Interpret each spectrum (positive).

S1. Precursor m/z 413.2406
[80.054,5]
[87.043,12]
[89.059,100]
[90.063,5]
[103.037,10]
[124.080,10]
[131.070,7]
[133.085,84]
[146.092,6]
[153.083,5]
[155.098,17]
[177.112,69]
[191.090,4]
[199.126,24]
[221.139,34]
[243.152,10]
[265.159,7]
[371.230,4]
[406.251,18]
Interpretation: Reads as magnesium adduct ion (MgC15H39N3O6S+). Eluted at 197 s.

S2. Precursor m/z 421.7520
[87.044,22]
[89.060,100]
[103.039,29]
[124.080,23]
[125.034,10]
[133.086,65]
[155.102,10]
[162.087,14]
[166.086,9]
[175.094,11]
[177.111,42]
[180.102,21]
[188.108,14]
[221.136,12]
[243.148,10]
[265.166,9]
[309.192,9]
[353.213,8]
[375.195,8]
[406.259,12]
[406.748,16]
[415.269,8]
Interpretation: Small ions: 166.086 C9H12NO2+, 133.086 C6H13O3+, 103.039 C4H7O3+, 89.060 C4H9O2+, 87.044 C4H7O2+. Possible markers: 133.086 (polyethylene glycol unit), 89.060 (polyethylene glycol unit). Eluted at 197 s.

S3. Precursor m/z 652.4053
[145.100,5] "C11H13+"
[159.115,4] "C12H15+"
[161.128,6]
[162.137,4]
[165.095,5]
[166.095,6]
[187.114,4]
[187.148,5]
[253.199,4]
[255.208,17] "C19H27+"
[435.263,4]
[545.345,13] "C32H49O7+ (C3H9NO3 lost)"
[574.373,23] "C33H52NO7+ (C2H6O3 lost)"
[590.363,4] "C33H52NO8+ (C2H6O2 lost)"
[592.327,10]
[592.382,40] "C33H54NO8+ (C2H4O2 lost)"
[593.390,22] "C33H55NO8+•"
[634.394,7] "C35H56NO9+ (H2O lost)"
[635.402,6] "C35H57NO9+•"
[636.350,5]
[650.314,4]
[652.405,100] "C35H58NO10+ (precursor)"
Interpretation: Tentative composition C35H58NO10+. Eluted at 197 s.

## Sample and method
Species: Homo sapiens
Acquired on: maXis impact HD
Study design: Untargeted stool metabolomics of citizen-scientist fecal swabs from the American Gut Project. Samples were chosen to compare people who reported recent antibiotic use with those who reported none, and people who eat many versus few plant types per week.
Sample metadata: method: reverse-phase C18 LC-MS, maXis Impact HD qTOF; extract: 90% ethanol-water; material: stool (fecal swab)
Dataset: American Gut Phase 1 - Metabolomics
